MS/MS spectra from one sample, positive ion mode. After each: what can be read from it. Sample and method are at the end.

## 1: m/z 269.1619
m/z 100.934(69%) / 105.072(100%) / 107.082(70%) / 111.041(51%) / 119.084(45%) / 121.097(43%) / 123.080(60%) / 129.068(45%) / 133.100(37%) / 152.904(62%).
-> By mass alone: 121.097 C4H13N2O2+, 107.082 C3H11N2O2+. No confident formula. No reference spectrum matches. RT = 932 s

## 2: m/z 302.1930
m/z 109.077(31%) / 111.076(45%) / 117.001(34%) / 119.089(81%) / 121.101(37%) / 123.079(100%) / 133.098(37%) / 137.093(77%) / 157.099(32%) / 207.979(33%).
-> By mass alone: 121.101 C9H13+. No confident formula. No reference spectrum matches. RT = 955 s

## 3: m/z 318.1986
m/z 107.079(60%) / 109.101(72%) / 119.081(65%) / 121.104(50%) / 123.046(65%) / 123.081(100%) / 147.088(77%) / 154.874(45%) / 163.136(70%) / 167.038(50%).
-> By mass alone: 109.101 C8H13+. No confident formula. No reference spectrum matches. RT = 959 s

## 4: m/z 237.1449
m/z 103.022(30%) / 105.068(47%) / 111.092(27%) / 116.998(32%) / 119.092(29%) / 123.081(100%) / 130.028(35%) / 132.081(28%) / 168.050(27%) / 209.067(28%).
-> No confident formula. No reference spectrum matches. RT = 933 s

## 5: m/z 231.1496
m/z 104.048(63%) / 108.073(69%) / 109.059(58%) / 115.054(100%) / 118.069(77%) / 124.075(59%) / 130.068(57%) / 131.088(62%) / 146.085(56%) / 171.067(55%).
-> Best ion formula, uncertain: C14H19N2O+. This scan alone may not settle the call. Much of the strong signal is not assigned to this ion. RT = 967 s

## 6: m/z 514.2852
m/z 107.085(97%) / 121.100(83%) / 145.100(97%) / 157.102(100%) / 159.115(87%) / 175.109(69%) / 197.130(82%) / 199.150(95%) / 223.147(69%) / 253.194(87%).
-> Best ion formula, uncertain: C26H44NO7S+. This scan alone may not settle the call. RT = 999 s

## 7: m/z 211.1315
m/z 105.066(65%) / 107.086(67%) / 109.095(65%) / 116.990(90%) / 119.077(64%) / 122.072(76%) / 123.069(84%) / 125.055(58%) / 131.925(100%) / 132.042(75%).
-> By mass alone: 122.072 C6H8N3+, 107.086 C8H11+. No confident formula. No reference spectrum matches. RT = 946 s

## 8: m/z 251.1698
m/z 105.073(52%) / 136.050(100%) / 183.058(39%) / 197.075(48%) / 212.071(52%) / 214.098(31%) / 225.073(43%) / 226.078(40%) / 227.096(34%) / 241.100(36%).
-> No confident formula. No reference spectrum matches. RT = 951 s

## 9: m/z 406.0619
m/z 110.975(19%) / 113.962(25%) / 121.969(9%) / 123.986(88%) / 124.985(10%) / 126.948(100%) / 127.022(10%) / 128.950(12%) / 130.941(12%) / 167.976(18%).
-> No confident formula. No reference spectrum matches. RT = 994 s

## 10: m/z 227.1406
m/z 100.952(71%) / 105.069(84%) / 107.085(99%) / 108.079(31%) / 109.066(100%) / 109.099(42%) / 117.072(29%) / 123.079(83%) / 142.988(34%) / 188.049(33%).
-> By mass alone: 107.085 C8H11+. No confident formula. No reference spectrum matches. RT = 930 s

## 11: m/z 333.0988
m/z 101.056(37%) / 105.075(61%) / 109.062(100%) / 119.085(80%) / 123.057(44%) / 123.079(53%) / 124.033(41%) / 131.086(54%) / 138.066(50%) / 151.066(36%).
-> By mass alone: 131.086 C10H11+, 119.085 C9H11+. No confident formula. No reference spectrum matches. RT = 995 s

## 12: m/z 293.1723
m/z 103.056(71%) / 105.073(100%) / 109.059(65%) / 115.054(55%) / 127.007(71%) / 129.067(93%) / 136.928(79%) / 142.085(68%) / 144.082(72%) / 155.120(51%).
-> No confident formula. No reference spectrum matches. RT = 924 s

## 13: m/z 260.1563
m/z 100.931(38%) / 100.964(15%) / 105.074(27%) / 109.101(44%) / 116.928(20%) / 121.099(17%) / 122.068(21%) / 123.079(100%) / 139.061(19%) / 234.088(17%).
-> No confident formula. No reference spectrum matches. RT = 929 s

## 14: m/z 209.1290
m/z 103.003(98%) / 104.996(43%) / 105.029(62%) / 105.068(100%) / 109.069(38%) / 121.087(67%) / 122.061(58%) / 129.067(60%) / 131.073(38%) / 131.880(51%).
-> The ion at 105.068 would be the monomer if this is a proton-bound dimer. No confident formula. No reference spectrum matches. RT = 956 s

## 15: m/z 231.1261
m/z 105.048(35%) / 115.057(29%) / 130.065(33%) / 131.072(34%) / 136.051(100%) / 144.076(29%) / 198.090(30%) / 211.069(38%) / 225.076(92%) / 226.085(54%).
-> No confident formula. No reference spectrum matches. RT = 941 s

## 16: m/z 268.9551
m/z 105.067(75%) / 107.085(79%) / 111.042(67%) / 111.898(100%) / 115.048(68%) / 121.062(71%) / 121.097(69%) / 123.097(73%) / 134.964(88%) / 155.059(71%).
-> No confident formula. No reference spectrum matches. RT = 982 s

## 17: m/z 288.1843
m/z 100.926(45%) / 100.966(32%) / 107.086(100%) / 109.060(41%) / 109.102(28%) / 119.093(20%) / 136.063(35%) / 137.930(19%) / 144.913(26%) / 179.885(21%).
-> By mass alone: 107.086 C8H11+. No confident formula. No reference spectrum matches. RT = 960 s

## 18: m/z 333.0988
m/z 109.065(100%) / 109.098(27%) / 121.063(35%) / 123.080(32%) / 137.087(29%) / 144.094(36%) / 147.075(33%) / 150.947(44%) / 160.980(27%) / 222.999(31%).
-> By mass alone: 109.065 C7H9O+. No confident formula. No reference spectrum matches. RT = 968 s

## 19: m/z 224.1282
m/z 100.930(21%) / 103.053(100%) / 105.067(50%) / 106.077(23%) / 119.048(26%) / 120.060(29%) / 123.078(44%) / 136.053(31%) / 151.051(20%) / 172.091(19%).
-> Best ion formula, uncertain: C12H18NO3+. Much of the strong signal is not assigned to this ion. RT = 996 s

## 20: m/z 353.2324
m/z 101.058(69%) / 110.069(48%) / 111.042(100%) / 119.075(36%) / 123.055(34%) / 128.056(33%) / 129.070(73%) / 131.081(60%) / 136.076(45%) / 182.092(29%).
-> Best ion formula, uncertain: C20H33O5+. Much of the strong signal is not assigned to this ion. RT = 989 s

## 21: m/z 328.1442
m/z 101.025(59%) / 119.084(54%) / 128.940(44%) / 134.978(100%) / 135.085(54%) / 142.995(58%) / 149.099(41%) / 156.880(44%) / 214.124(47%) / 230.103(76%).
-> No confident formula. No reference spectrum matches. RT = 993 s

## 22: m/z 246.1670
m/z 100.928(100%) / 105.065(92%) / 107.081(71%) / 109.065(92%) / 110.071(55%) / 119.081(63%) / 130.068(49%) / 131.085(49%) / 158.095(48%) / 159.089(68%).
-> No confident formula. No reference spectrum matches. RT = 926 s

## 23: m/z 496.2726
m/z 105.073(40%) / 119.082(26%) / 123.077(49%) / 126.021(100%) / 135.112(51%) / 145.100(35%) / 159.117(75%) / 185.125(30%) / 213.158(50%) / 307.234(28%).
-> Best ion formula, uncertain: C26H42NO6S+. RT = 947 s

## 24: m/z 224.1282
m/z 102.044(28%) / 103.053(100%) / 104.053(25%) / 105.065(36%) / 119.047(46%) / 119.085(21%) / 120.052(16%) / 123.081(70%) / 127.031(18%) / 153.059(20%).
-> Best ion formula, uncertain: C12H18NO3+. Much of the strong signal is not assigned to this ion. RT = 966 s

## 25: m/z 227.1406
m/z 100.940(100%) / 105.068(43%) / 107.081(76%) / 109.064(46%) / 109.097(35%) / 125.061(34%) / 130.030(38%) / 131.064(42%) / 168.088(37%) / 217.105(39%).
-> By mass alone: 107.081 C3H11N2O2+. No confident formula. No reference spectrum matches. RT = 958 s

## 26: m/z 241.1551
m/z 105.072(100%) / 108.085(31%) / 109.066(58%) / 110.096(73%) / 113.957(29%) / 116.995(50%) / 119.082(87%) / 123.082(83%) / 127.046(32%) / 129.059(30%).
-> Best ion formula, uncertain: C12H21N2O3+. This scan alone may not settle the call. Much of the strong signal is not assigned to this ion. RT = 953 s

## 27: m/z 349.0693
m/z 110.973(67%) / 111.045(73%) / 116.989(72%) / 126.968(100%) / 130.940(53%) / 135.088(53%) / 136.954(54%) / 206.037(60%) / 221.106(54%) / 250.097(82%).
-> No confident formula. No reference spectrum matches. RT = 974 s

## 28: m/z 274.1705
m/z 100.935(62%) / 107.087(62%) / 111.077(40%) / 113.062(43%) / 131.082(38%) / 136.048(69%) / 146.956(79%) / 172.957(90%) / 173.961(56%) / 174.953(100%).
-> No confident formula. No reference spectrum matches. RT = 949 s

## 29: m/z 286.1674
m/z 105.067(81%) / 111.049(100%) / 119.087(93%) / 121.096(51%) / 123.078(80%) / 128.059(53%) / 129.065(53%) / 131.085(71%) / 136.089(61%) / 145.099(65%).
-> No confident formula. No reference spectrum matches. RT = 990 s

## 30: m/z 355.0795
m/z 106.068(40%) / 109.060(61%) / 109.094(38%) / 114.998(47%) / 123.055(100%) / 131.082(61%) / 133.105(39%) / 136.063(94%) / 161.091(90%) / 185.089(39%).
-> By mass alone: 131.082 C5H11N2O2+. No confident formula. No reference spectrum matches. RT = 976 s

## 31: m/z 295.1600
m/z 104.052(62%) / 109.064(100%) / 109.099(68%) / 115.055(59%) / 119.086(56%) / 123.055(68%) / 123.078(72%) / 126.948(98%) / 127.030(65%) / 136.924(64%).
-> No confident formula. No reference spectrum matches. RT = 950 s

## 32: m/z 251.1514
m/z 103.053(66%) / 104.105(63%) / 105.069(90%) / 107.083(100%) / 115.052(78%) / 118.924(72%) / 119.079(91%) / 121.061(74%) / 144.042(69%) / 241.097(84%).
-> No confident formula. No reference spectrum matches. RT = 935 s

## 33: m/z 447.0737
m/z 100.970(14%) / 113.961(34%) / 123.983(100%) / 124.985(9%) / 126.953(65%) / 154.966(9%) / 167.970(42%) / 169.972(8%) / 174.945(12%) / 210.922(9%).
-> Likely inorganic or metal-containing ion. Estimated probability 0.65. RT = 978 s

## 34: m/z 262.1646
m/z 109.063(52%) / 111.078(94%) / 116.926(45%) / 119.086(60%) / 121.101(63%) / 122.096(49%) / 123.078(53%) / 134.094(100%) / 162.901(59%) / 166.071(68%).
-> By mass alone: 119.086 C9H11+. No confident formula. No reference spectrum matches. RT = 992 s

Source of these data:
Listed for the study as a whole: rat, mouse
Instrument: 6530 QTOF/MS
Preparation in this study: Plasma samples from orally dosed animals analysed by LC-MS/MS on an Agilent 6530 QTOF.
This injection: time: 2 h; material: plasma
Study: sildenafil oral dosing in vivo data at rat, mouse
